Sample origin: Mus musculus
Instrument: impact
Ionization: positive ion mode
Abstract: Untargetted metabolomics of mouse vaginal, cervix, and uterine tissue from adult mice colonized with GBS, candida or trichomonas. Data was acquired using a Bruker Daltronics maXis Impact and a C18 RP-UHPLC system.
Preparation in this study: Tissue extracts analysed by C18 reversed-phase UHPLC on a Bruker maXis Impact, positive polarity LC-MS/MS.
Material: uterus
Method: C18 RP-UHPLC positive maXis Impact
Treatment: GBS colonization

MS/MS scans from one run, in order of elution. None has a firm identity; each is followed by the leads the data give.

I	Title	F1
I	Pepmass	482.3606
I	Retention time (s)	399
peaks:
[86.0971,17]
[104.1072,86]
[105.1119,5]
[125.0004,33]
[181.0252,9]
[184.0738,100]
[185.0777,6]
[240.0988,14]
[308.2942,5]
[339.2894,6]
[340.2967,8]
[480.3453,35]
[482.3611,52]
Probably LPC O-16:0, C24H52NO6P, as [M+H]+.
Peak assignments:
  482.3611 precursor
  339.2894 C21H39O3+
  184.0738 C5H15NO4P+
  125.0004 C2H6O4P+
  104.1072 C5H14NO+
  86.0971 C5H12N+

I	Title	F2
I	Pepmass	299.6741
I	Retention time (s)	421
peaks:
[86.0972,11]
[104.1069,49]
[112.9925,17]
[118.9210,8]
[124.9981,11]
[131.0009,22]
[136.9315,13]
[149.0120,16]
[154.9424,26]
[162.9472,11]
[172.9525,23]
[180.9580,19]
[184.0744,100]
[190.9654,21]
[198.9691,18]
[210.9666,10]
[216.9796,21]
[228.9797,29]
Low-mass fragments fit 86.0972 C5H12N+.

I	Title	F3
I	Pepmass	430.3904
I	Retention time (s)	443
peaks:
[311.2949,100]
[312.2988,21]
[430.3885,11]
[M]+ of C25H52NO4; a weak lead is bis(2-hydroxyethyl)-methyl-(2-octadecanoyloxyethyl)azanium, CCCCCCCCCCCCCCCCCC(=O)OCC[N+](C)(CCO)CCO or something close to it.
Peak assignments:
  430.3885 precursor
  311.2949 C20H39O2+
Candidates, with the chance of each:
  bis(2-hydroxyethyl)-methyl-(2-octadecanoyloxyethyl)azanium, CCCCCCCCCCCCCCCCCC(=O)OCC[N+](C)(CCO)CCO as [M]+ (0.62)
  2-(2-prop-2-enoxyethoxy)ethyl octadecanoate, C=CCOCCOCCOC(=O)CCCCCCCCCCCCCCCCC as [M+NH4]+ (0.04)
  2-[2-[2-(methylamino)ethoxy]ethoxy]ethyl octadecanoate, CCCCCCCCCCCCCCCCCC(=O)OCCOCCOCCNC as [M+H]+ (0.03)
  other (0.31)

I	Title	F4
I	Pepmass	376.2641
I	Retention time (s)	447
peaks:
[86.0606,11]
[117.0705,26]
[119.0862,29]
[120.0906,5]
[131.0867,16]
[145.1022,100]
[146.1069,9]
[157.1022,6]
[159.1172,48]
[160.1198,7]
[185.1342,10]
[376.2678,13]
C26H34NO+; most likely C26H33NO as [M+H]+. No structure assigned.
Peak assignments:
  376.2678 precursor
  159.1172 C12H15+
  157.1022 C12H13+
  145.1022 C11H13+
  131.0867 C10H11+
  119.0862 C9H11+
  117.0705 C9H9+
  86.0606 C4H8NO+

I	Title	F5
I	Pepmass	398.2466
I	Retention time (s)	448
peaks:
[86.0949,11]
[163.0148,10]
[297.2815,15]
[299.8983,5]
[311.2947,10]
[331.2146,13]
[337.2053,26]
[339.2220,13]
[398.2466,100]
The ion is C26H33NNaO+. This ion alone may not settle the call.

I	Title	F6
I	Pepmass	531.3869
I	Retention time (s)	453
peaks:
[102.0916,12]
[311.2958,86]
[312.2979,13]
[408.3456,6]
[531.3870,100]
Best ion formula, uncertain: C27H56NaO8+. Class: Organooxygen compounds. This ion alone may not settle the call.
Peak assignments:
  531.3870 precursor
  311.2958 C20H39O2+

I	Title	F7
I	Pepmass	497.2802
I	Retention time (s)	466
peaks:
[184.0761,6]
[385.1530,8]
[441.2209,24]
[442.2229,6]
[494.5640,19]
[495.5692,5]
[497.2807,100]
Best ion formula, uncertain: C24H41N4O5S+. This scan alone may not settle the call.

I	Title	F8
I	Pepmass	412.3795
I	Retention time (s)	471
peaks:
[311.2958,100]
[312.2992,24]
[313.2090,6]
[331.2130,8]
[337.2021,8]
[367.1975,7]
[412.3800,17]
Tentative formulas, best first: C25H50NO3+, score 0.35.

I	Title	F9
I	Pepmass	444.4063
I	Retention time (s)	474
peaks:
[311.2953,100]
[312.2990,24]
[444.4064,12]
Best ion formula, uncertain: C26H54NO4+.
Peak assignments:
  444.4064 precursor
  311.2953 C20H39O2+
Candidates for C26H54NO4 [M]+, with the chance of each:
  CCCCCCCCCCCCCCCCCC(=O)OCC[N+](C)(C)CCOCCO (in silico) (0.11)
  other (0.89)

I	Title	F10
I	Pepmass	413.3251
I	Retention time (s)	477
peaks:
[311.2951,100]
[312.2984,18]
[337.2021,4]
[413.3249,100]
Tentative formulas, best first: C24H45O5+, score 0.18.

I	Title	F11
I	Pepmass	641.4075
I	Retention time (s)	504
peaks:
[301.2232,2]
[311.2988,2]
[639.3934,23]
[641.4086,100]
Best ion formula, uncertain: C36H58NaO8+. This scan alone may not settle the call.

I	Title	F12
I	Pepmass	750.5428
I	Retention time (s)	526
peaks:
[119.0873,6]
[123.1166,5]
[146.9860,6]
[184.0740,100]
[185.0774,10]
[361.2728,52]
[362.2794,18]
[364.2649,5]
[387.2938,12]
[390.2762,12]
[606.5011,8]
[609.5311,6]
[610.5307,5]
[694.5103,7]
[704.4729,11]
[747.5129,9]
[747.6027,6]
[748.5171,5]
The ion is C43H77NO7P+. Class: Glycerophospholipids. This scan alone may not settle the call.
Peak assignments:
  390.2762 C24H38O4+•
  387.2938 C28H37N+•
  364.2649 C25H34NO+
  184.0740 C5H15NO4P+
  123.1166 C9H15+

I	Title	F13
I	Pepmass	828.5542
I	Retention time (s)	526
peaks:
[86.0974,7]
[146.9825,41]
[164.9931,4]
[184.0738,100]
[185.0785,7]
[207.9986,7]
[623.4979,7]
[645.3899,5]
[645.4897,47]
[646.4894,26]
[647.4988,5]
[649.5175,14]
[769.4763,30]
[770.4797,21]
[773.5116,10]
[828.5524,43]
Best ion formula, uncertain: C46H80NNaO8P+. Class: Glycerophospholipids.
Peak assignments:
  828.5524 precursor
  770.4797 C42H70NNaO8P+ loss of C4H10
  645.3899 C35H59NaO7P+
  207.9986 C3H8NNaO6P+
  164.9931 C2H7NaO5P+
  146.9825 C2H5NaO4P+
  86.0974 C5H12N+

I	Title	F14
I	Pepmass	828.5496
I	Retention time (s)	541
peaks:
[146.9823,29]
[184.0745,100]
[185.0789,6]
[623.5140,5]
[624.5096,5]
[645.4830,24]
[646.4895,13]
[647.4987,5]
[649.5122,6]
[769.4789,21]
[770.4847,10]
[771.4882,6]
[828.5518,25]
Best ion formula, uncertain: C46H80NNaO8P+. Class: Glycerophospholipids.
Peak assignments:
  828.5518 precursor
  769.4789 C43H71NaO8P+ loss of C3H9N
  624.5096 C35H72NNaO4P+
  146.9823 C2H5NaO4P+

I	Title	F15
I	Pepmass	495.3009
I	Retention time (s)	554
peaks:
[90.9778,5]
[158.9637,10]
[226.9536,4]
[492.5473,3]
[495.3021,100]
The ion is C29H45NaO3P+. This ion alone may not settle the call.
